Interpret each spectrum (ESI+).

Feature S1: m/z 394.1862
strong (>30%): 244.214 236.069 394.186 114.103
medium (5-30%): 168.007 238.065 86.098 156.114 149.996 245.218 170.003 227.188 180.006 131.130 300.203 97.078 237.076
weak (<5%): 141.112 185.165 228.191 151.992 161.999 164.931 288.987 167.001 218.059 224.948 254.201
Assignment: By mass alone: 131.130 C5H15N4+, 86.098 C5H12N+. Possible markers: 86.098 (leucine or isoleucine immonium). tR 2.4 min.

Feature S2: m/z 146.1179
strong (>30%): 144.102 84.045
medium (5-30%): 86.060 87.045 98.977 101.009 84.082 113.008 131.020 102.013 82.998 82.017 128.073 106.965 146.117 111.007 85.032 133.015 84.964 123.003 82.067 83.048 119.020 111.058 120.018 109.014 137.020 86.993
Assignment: Composition C7H16NO2+; not identified further. tR 0.3 min.

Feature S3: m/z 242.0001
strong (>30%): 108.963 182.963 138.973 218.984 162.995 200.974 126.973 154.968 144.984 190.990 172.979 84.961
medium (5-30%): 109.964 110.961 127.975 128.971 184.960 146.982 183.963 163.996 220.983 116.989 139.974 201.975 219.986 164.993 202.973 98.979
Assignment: Likely inorganic or metal-containing ion. tR 0.2 min.

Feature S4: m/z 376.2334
strong (>30%): 236.150 [C10H22NO5+] 358.223 [C18H32NO6+] 376.234 [C18H34NO7+ precursor]
medium (5-30%): 237.153 340.213 [C18H30NO5+] 95.086 [C7H11+] 359.226
weak (<5%): 144.102 238.155 197.120 81.070 360.234
Assignment: A weak lead: LDGTS 8:1;O, C18H33NO7, [M+H]+. tR 2.7 min.

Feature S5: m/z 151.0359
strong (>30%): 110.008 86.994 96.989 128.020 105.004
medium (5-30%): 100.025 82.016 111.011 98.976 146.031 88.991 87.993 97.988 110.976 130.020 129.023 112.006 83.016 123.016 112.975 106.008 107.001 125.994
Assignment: Probably not a sample metabolite as such: magnesium adduct ion, MgC5H7N2O2+. tR 0.2 min.

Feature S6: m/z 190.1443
strong (>30%): 144.138 [C8H18NO+] 190.144 [C9H20NO3+ precursor]
medium (5-30%): 85.066 [C5H9O+] 98.976 96.942 154.943 86.993 119.018 141.971 101.977 118.922 84.956
weak (<5%): 128.020 112.073 137.996 97.031 103.006 113.022
Assignment: Likely formula C9H19NO3 ([M+H]+, ion C9H20NO3+). Class: Carboxylic acids and derivatives. tR 0.3 min.

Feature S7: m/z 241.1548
strong (>30%): 241.155 [C12H21N2O3+ precursor]
medium (5-30%): 127.051 [C5H7N2O2+] 136.076 [C8H10NO+] 196.099 [C10H14NO3+] 110.025 [C5H4NO2+] 123.044 [C7H7O2+] 84.082 [C5H10N+]
weak (<5%): 120.080 [C8H10N+] 165.055 119.049 [C8H7O+] 136.928 210.893 168.102 [C9H14NO2+] 81.037 144.102 [C7H14NO2+] 147.047 103.055 [C8H7+] 213.159 [C11H21N2O2+]
Assignment: Likely formula C12H20N2O3 ([M+H]+, ion C12H21N2O3+). tR 0.5 min.

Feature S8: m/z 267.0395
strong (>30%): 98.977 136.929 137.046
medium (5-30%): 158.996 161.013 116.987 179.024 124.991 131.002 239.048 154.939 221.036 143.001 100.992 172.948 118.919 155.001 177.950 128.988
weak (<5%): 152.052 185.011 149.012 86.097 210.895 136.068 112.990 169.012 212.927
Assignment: Likely metal adduct ion. tR 0.3 min.

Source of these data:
Source given for the study: fish gut microbiome
Mass spectrometer: maXis
Sample: material: gut microbiome culture with seaweed; method: maXis LC-MS/MS
Data set: Seaweed Digestion Cultures
Keywords: fish, seaweed, metabolomics
Repository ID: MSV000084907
